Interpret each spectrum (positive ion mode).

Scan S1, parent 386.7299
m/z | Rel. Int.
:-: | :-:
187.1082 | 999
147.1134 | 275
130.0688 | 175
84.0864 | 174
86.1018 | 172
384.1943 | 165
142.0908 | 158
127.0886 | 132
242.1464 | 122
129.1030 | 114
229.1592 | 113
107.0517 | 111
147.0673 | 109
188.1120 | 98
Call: No annotation. RT = 201 s

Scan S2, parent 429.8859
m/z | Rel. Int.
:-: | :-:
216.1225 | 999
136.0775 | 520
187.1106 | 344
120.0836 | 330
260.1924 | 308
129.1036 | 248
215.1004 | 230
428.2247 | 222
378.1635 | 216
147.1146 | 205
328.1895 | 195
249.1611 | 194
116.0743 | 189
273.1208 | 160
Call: Fragments with one fitting formula: 129.1036 C6H13N2O+. RT = 224 s

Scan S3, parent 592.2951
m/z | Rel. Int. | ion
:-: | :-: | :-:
263.1385 | 999 | C14H19N2O3+
217.0824 | 898 | C8H13N2O5+
312.1522 | 691 | 
116.0750 | 594 | 
120.0837 | 531 | 
86.1003 | 509 | 
330.1637 | 422 | C9H24N5O8+
199.0704 | 329 | 
180.1036 | 237 | C10H14NO2+
284.1552 | 237 | C8H22N5O6+
297.1427 | 213 | 
331.1635 | 205 | 
171.0786 | 198 | C10H9N3+•
313.1554 | 194 | 
Call: Best ion formula, uncertain: C28H42N5O9+. RT = 226 s

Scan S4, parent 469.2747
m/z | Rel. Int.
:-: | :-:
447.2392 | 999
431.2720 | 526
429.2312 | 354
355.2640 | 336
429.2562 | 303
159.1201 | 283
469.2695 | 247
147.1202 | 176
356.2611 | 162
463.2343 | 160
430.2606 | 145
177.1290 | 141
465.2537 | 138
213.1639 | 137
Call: Unassigned. RT = 317 s

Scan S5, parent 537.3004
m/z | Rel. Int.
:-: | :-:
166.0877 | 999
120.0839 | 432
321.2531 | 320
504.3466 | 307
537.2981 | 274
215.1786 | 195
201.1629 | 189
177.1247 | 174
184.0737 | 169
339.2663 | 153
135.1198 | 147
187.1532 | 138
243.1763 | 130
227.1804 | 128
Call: Fragments with one fitting formula: 166.0877 C9H12NO2+. RT = 388 s

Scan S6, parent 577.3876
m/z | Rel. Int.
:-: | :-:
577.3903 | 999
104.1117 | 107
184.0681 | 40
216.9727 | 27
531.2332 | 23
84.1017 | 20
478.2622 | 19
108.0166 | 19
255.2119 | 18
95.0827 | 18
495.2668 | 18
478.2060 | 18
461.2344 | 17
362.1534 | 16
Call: No confident match or formula. RT = 397 s

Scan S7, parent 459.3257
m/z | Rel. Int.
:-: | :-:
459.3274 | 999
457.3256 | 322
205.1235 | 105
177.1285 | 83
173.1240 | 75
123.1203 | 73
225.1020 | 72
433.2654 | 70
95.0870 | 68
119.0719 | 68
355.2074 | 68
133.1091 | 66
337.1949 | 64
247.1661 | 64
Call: Unknown. RT = 427 s

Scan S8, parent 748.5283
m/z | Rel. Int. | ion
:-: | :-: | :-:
133.0869 | 999 | C6H13O3+
147.1029 | 506 | C7H15O3+
177.1149 | 462 | C11H15NO+•
129.0929 | 359 | 
159.1369 | 325 | 
178.1148 | 314 | 
205.1420 | 298 | 
191.1246 | 294 | 
89.0636 | 285 | 
103.0807 | 270 | 
161.1163 | 253 | C8H17O3+
235.1522 | 236 | 
199.0896 | 234 | 
219.1579 | 220 | C11H23O4+
Call: Best ion formula, uncertain: C36H79NO12P+. This spectrum alone may not be enough to confirm it. RT = 553 s

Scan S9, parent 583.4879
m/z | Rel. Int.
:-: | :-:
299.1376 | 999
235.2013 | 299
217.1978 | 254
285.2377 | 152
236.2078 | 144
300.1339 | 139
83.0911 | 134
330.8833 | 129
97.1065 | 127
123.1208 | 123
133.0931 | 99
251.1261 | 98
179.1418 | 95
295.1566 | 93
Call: No confident match or formula. RT = 568 s

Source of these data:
Organism or sample type: Mus musculus
Mass spectrometer: maXis 4G
Study design: Mice were gavaged with vehicle or bile acids (glycocholic, taurocholic, a mix of novel phenylalanocholic, leucocholic and tyrosocholic acids, and PLT). Feces, blood and gut and liver tissues were sampled to follow bile acid metabolism and distribution.
Run details: time: time point 3; material: feces; extract: methanol-water (7:3); treatment: phenylalanocholic, leucocholic and tyrosocholic acid gavage
Title: Bile acids gavage experiment
Repository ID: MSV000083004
